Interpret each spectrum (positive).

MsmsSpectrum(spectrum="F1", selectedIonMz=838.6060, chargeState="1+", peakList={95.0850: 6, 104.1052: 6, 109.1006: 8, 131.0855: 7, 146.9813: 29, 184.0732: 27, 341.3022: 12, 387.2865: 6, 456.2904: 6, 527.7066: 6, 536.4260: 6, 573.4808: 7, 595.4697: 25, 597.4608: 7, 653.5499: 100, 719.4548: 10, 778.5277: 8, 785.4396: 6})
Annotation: Small ions: 131.0855 C10H11+, 109.1006 C8H13+, 95.0850 C7H11+. Retention time: 17.4 min.

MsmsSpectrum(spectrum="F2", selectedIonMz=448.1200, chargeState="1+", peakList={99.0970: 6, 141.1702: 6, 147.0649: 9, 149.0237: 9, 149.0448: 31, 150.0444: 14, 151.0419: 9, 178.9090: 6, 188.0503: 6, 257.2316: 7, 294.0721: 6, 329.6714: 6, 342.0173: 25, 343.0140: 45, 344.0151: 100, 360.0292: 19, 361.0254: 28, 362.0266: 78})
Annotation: Small ions: 149.0448 C5H9O5+, 147.0649 C6H11O4+. Retention time: 16.2 min.

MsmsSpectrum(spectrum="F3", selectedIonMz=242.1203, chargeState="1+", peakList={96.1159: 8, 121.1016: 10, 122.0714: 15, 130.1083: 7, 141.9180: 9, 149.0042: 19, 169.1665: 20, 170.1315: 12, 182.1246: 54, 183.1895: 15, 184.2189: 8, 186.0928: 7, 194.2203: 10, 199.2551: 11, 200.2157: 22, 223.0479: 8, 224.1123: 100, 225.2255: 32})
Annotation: Best ion formula, uncertain: C12H20NO2S+. This scan alone may not settle the call. Some main peaks are unassigned, so the spectrum may be mixed. Retention time: 13.0 min.

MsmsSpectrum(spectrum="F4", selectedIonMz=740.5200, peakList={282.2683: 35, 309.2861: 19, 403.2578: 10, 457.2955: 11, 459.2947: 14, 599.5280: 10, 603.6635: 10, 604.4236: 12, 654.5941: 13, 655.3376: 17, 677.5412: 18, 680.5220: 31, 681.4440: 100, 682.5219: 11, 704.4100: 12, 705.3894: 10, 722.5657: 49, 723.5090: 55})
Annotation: Best ion formula, uncertain: C41H75NO8P+. This scan alone may not settle the call. Retention time: 13.2 min.

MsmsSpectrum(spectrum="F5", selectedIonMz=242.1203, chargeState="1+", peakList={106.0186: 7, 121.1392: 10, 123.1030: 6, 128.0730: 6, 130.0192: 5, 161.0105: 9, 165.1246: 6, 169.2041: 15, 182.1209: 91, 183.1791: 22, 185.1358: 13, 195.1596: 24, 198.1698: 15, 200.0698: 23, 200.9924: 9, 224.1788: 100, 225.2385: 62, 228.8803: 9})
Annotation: Best ion formula, uncertain: C12H20NO2S+. This scan alone may not settle the call. Some main peaks are unassigned, so the spectrum may be mixed. Retention time: 13.5 min.

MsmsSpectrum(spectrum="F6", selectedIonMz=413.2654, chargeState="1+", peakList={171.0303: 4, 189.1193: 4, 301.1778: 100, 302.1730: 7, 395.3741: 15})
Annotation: Best ion formula, uncertain: C24H38NaO4+. Likely class: Phenol esters. Estimated probability 0.84. Retention time: 14.0 min.
Annotated peaks: 301.1778 = C17H26NaO3+

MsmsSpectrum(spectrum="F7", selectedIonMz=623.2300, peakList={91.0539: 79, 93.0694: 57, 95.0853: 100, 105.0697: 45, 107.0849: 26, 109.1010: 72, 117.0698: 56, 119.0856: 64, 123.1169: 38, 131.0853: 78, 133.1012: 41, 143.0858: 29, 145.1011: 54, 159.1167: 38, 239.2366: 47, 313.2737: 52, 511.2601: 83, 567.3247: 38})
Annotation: Small ions: 159.1167 C12H15+, 145.1011 C11H13+, 143.0858 C11H11+, 133.1012 C10H13+, 131.0853 C10H11+, 123.1169 C9H15+, 119.0856 C9H11+, 117.0698 C9H9+, 109.1010 C8H13+, 105.0697 C8H9+, 95.0853 C7H11+, 93.0694 C7H9+, 91.0539 C7H7+. Possible markers: 91.0539 (benzyl or tropylium). Formula candidates: C34H41O7P2+ 0.48. Retention time: 14.3 min.

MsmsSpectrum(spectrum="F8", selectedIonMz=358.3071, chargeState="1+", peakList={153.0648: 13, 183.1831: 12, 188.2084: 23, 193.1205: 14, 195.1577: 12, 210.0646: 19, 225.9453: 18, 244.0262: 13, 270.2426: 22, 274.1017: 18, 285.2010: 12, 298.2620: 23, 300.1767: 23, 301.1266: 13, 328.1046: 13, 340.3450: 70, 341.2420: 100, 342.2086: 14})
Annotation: Best ion formula, uncertain: C22H41NNaO+. Another ion of the same compound would help confirm this. Retention time: 12.0 min.

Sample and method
Organism or sample type: Homo sapiens
MS platform: LTQ Velos ETD
Study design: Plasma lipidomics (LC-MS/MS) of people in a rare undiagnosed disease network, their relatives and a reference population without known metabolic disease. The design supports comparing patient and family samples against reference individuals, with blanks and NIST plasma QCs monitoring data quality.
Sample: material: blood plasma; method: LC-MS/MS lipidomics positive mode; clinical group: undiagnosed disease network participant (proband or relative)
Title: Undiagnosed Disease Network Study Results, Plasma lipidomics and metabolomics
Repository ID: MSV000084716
